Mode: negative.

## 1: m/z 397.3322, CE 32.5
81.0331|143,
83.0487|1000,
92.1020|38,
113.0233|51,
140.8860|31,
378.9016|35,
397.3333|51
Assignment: Likely formula C24H46O4 ([M-H]-, ion C24H45O4-). Some main peaks are unassigned, so the spectrum may be mixed. RT 3.0 min.

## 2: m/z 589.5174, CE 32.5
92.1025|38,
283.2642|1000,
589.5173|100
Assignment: Likely formula C36H72O4 ([M+Na-2H]-, ion C36H70NaO4-). This ion alone may not settle the call. RT 2.9 min.
Annotated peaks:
283.2642 C18H35O2-
589.5173 C36H70NaO4- (precursor)

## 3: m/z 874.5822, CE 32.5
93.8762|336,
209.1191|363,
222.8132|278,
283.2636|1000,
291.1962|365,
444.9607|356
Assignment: Likely formula C44H82NO10P ([M+CH3COO]-, ion C46H85NO12P-). Likely class: Glycerophospholipids. This scan alone may not settle the call. RT 3.0 min.
Annotated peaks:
283.2636 C18H35O2-
291.1962 C18H27O3-

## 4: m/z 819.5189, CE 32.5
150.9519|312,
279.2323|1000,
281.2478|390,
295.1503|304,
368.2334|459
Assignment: Likely formula C46H77O10P ([M-H]-, ion C46H76O10P-). RT 3.1 min.
Annotated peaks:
279.2323 C18H31O2-
281.2478 C18H33O2-

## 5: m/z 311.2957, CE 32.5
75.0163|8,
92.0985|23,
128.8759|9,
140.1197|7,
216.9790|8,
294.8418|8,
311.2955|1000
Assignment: Tentative composition C20H39O2-. RT 3.1 min.

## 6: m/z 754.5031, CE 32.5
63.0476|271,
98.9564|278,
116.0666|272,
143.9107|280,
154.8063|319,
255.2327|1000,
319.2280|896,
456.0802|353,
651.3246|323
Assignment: Probably PE 36:4;O, C41H74NO9P, as [M-H]-. Some main peaks are unassigned, so the spectrum may be mixed. RT 3.1 min.

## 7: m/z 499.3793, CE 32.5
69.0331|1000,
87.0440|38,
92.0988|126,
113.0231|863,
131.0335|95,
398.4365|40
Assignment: The ion is C32H51O4-. RT 3.1 min.

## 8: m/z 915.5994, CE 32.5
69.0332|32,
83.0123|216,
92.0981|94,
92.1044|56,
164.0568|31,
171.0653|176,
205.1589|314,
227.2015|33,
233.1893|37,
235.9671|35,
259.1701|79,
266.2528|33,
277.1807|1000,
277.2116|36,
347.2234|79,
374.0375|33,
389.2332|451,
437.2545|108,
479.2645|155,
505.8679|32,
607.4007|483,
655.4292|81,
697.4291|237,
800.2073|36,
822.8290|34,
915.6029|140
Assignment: Tentatively CC(C)(C)c1cc(CCC(=O)OCC(CO)(COC(=O)CCc2cc(C(C)(C)C)c(O)c(C(C)(C)C)c2)COC(=O)CCc2cc(C(C)(C)C)c(O)c(C(C)(C)C)c2)cc(C(C)(C)C)c1O (C56H84O10, [M-H]-). RT 3.1 min.
Ranked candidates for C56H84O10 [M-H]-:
CC(C)(C)c1cc(CCC(=O)OCC(CO)(COC(=O)CCc2cc(C(C)(C)C)c(O)c(C(C)(C)C)c2)COC(=O)CCc2cc(C(C)(C)C)c(O)c(C(C)(C)C)c2)cc(C(C)(C)C)c1O, p=0.53
something else, p=0.47
Annotated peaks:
171.0653 C8H11O4-
205.1589 C14H21O-
259.1701 C17H23O2-
277.1807 C17H25O3-
389.2332 C23H33O5-
437.2545 C24H37O7-
479.2645 C26H39O8-
697.4291 C41H61O9-
915.6029 C56H83O10- (precursor)

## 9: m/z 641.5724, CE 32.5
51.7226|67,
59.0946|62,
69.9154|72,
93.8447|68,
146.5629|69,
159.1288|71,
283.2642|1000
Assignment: Tentative composition C39H77O6-. RT 2.9 min.
Annotated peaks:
283.2642 C18H35O2-

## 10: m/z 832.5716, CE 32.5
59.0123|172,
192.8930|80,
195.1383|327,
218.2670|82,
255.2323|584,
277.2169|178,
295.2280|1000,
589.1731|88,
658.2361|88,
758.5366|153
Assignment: A weak lead: PC 34:2;O, C42H80NO9P, [M+CH3COO]-. RT 2.9 min.
Annotated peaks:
195.1383 C12H19O2-
255.2323 C16H31O2-
277.2169 C18H29O2-

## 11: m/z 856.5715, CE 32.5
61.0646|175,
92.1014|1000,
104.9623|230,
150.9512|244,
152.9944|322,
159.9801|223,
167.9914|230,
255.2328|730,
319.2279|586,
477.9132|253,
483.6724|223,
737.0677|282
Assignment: Tentative composition C46H83NO11P-. This scan alone may not settle the call. RT 3.1 min.
Annotated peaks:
152.9944 C3H6O5P-
159.9801 C4H3NO4P-
255.2328 C16H31O2-
319.2279 C20H31O3-

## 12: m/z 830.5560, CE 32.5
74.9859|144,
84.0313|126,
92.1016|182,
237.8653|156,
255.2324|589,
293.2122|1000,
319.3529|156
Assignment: Tentative composition C44H81NO11P-. Likely class: Glycerophospholipids. RT 3.0 min.
Ranked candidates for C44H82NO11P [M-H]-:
p-isopgf2-pc, CCCCCCCCCCCCCCCC(=O)OCC(COP(=O)([O-])OCC[N+](C)(C)C)OC(=O)CCCC=CCC1C(O)CC(O)C1C=CC(O)CCCCC, p=0.22
something else, p=0.78
Annotated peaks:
255.2324 C16H31O2-
293.2122 C18H29O3-

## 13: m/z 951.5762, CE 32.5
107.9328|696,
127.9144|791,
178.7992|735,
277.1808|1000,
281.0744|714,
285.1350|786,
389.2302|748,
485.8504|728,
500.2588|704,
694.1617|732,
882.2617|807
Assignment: Tentative composition C56H84ClO10-. This ion alone may not settle the call. Some main peaks are unassigned, so the spectrum may be mixed. RT 3.1 min.

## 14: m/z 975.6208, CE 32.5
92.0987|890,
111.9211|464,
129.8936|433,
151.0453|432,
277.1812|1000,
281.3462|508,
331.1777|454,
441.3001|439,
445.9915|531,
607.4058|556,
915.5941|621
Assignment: Tentative composition C58H87O12-. This ion alone may not settle the call. RT 3.1 min.

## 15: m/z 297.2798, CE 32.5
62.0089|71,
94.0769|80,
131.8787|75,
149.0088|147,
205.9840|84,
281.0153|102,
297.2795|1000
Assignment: Tentative composition C19H37O2-. RT 3.0 min.

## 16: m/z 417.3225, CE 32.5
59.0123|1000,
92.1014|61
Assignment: Tentative composition C23H45O6-. Some main peaks are unassigned, so the spectrum may be mixed. RT 2.9 min.

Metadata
Species: Homo sapiens
Acquired on: Thermo Q Exactive Orbitrap
Preparation in this study: 10 million reticulocytes extracted in cold MeOH:MeCN:H2O (5:3:2); UHPLC-MS on Thermo Q Exactive, positive and negative polarity, metabolomics and lipidomics; LipidSearch for lipids.
Run details: method: lipidomics, negative mode; extract: MeOH:MeCN:H2O (5:3:2); material: cultured CD34+-derived reticulocytes
Project: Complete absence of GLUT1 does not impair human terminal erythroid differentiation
